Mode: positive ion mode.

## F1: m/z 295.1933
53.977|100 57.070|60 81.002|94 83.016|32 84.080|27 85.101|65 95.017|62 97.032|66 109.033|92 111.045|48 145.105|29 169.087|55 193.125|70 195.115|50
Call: Small ions: 85.101 C6H13+, 84.080 C5H10N+, 57.070 C4H9+. RT = 13.8 min

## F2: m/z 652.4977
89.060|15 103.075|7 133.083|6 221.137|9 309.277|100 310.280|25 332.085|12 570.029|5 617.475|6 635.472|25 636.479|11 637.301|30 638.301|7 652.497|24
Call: [M+NH4]+ of C34H66O10; a weak lead is CCCCCCCCC=CCCCCCCCC(=O)OCCOCCOCCOCCOCCOCCOCCOCCO or something close to it. Likely class: Fatty Acyls. A better scan would help confirm this. (p = 0.52). RT = 13.8 min.
Assigned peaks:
103.075 C5H11O2+
309.277 C20H37O2+
635.472 C34H67O10+
652.497 C34H70NO10+ (precursor)
Possible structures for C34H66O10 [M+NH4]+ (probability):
CCCCCCCCC=CCCCCCCCC(=O)OCCOCCOCCOCCOCCOCCOCCOCCO, p=0.52
other, p=0.48

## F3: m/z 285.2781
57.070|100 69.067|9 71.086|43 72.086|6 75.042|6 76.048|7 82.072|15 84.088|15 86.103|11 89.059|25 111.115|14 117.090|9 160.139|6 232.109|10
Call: C18H37O2+; most likely C18H36O2 as [M+H]+. No structure assigned. A better scan would help confirm this. (p = 0.87). RT = 14.2 min.
Assigned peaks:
57.070 C4H9+
71.086 C5H11+
Possible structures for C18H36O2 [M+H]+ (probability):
stearic acid, CCCCCCCCCCCCCCCCCC(=O)O, p=0.41
Hexyl laurate, CCCCCCCCCCCC(=O)OCCCCCC, p=0.07
ethyl hexadecanoate, CCCCCCCCCCCCCCCC(=O)OCC, p=0.04
other, p=0.48

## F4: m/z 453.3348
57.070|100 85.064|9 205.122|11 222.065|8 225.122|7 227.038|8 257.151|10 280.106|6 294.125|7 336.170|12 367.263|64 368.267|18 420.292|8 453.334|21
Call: Best ion formula, uncertain: C30H45O3+. (p = 0.59). RT = 14.5 min.
Assigned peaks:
57.070 C4H9+
85.064 C5H9O+
205.122 C13H17O2+
367.263 C25H35O2+
453.334 C30H45O3+ (precursor)

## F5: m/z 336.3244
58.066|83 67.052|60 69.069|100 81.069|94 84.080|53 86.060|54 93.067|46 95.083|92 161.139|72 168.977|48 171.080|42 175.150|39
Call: The ion is C22H42NO+. A better scan would help confirm this. RT = 14.7 min

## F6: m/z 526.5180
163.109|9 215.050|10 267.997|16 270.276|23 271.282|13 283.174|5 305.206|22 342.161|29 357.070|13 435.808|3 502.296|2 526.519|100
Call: Best ion formula, uncertain: C33H68NO3+. A better scan would help confirm this. RT = 15.0 min

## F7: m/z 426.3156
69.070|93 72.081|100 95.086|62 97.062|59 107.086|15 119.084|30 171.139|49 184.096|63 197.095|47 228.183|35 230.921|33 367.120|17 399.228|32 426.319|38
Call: Small ions: 107.086 C8H11+, 95.086 C7H11+, 72.081 C4H10N+, 69.070 C5H9+. RT = 15.0 min

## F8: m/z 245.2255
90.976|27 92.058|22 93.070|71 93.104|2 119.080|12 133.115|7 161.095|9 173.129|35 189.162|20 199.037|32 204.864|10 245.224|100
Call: Mass differences fit C4H8 to 189.162. Small ions: 93.070 C7H9+. RT = 15.3 min

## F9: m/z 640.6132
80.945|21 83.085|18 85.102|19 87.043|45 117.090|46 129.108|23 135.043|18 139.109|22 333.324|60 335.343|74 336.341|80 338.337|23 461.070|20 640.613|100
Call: Small ions: 87.043 C4H7O2+, 85.102 C6H13+, 83.085 C6H11+. RT = 15.4 min

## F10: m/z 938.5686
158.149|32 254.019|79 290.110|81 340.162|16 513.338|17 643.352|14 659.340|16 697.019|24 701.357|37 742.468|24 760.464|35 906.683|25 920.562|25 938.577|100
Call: Mass differences fit H2O to 920.562. RT = 15.4 min

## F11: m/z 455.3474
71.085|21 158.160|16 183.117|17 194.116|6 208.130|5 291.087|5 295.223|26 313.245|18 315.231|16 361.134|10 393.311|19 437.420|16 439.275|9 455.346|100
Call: Formula candidates: C25H47N2O5+ (45% of fragment height). Small ions: 71.085 C5H11+. RT = 15.5 min

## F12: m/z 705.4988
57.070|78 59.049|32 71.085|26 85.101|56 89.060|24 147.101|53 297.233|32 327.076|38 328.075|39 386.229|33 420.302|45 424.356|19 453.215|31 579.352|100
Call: Small ions: 89.060 C4H9O2+, 85.101 C6H13+, 71.085 C5H11+, 59.049 C3H7O+, 57.070 C4H9+. RT = 15.5 min

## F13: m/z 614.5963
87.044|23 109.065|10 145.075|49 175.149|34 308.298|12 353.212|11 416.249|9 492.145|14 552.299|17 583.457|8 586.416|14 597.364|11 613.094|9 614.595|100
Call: Best ion formula, uncertain: C40H76N3O+. A better scan would help confirm this. (p = 0.71). RT = 15.6 min.
Assigned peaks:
109.065 C7H9O+
145.075 C9H9N2+
175.149 C13H19+
614.595 C40H76N3O+ (precursor)
Possible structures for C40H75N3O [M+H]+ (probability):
CCCCCCCCC=CCCCCCCCC(=O)NCCN1CCN=C1CCCCCCCC=CCCCCCCCC, p=0.29
other, p=0.71

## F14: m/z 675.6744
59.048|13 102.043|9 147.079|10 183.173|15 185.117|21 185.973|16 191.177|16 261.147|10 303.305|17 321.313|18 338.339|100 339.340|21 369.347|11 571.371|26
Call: Best ion formula, uncertain: C44H87N2O2+. Another ion of the same compound would help confirm this. RT = 15.7 min

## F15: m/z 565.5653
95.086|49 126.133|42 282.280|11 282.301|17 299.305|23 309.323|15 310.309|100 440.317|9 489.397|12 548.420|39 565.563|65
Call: Best ion formula, uncertain: C36H73N2O2+. (p = 0.66). RT = 15.7 min.
Assigned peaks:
95.086 C7H11+
282.280 C18H36NO+
299.305 C18H39N2O+
310.309 C20H40NO+
565.563 C36H73N2O2+ (precursor)
Possible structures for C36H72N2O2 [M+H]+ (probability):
N-[2-(hexadecanoylamino)ethyl]octadecanamide, CCCCCCCCCCCCCCCCCC(=O)NCCNC(=O)CCCCCCCCCCCCCCC, p=0.39
N-[4-(hexadecanoylamino)butyl]hexadecanamide, CCCCCCCCCCCCCCCC(=O)NCCCCNC(=O)CCCCCCCCCCCCCCC, p=0.06
2-[2-(hexadecanoylamino)ethyl]octadecanamide, CCCCCCCCCCCCCCCCC(CCNC(=O)CCCCCCCCCCCCCCC)C(N)=O, p=0.04
other, p=0.51

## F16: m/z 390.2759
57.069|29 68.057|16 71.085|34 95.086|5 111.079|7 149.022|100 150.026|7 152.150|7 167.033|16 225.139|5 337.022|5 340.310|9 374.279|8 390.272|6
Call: Formula candidates: C22H36N3O3+ (54% of fragment height); C20H41NO4P+ (51% of fragment height). Small ions: 71.085 C5H11+, 57.069 C4H9+. RT = 15.7 min

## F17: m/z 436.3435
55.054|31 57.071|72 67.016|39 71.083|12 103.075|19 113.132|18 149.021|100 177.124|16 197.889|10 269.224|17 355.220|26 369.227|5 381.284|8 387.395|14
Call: The ion is C26H46NO4+. A better scan would help confirm this. Much of the strong signal is not assigned to this ion. RT = 15.8 min

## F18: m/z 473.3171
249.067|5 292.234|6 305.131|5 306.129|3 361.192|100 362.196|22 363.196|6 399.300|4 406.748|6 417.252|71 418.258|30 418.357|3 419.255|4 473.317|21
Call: The ion is C29H46O3P+. A better scan would help confirm this. RT = 15.9 min

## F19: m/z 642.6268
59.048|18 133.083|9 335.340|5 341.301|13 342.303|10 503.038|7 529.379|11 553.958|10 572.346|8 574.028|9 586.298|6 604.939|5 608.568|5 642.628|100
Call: Best ion formula, uncertain: C42H80N3O+. A better scan would help confirm this. RT = 16.1 min

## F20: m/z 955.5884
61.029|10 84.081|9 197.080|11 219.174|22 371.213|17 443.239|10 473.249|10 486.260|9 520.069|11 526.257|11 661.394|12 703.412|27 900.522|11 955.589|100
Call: Small ions: 84.081 C5H10N+, 61.029 C2H5O2+. RT = 16.2 min

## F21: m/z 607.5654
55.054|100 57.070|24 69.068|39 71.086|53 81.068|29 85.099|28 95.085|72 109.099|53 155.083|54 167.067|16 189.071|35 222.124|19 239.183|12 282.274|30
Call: The ion is C39H75O4+. RT = 16.3 min

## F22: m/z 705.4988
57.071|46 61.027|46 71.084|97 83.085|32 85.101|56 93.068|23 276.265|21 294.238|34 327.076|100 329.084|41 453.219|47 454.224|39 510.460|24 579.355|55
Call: Small ions: 85.101 C6H13+, 83.085 C6H11+, 57.071 C4H9+. RT = 16.4 min

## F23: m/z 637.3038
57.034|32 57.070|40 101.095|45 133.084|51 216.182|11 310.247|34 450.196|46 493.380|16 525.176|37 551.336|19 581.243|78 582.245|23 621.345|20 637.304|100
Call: Mass differences fit C4H8 to 581.243. Small ions: 57.070 C4H9+, 57.034 C3H5O+. RT = 16.4 min

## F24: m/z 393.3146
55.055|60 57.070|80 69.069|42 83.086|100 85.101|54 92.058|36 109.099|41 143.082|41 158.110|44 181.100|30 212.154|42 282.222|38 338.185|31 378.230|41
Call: Small ions: 85.101 C6H13+, 83.086 C6H11+, 57.070 C4H9+, 55.055 C4H7+. RT = 16.5 min

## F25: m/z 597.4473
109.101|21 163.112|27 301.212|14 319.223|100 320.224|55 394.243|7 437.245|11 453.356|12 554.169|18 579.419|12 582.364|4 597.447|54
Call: Formula candidates: C33H61N2O7+ (74% of fragment height). Small ions: 163.112 C11H15O+, 109.101 C8H13+. RT = 16.5 min

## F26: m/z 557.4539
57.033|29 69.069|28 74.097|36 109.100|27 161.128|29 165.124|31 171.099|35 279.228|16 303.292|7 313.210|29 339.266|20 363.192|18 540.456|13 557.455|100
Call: Small ions: 74.097 C4H12N+, 69.069 C5H9+, 57.033 C3H5O+. RT = 16.5 min

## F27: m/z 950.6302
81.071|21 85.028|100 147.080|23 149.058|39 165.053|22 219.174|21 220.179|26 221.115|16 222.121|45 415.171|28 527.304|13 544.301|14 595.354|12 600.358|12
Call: Small ions: 85.028 C4H5O2+, 81.071 C6H9+. RT = 16.5 min

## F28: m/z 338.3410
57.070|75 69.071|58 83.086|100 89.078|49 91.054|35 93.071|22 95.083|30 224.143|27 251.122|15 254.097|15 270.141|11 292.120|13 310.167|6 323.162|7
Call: Best ion formula, uncertain: C22H44NO+. (p = 0.72). RT = 16.6 min.
Assigned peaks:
57.070 C4H9+
69.071 C5H9+
83.086 C6H11+
91.054 C7H7+
93.071 C7H9+

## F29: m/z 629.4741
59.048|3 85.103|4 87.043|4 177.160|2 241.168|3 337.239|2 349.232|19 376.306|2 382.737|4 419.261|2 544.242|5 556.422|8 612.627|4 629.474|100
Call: Small ions: 87.043 C4H7O2+, 59.048 C3H7O+. RT = 16.8 min

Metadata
Listed for the study as a whole: Tolypocladium inflatum, Tolypocladium geodes, Tolypocladium cylindrosporum, Tolypocladium tundrense
Instrument: 6545 Q-TOF LC/MS
Preparation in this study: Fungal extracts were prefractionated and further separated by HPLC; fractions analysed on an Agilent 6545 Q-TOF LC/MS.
Study design: Prefractions and HPLC fractions from four Tolypocladium fungal species were analysed by LC-MS and molecular networking to find peptaibols and related peptides such as tolypocladamide. The runs include methanol blanks and successive fractionation steps of T. inflatum.
Dataset: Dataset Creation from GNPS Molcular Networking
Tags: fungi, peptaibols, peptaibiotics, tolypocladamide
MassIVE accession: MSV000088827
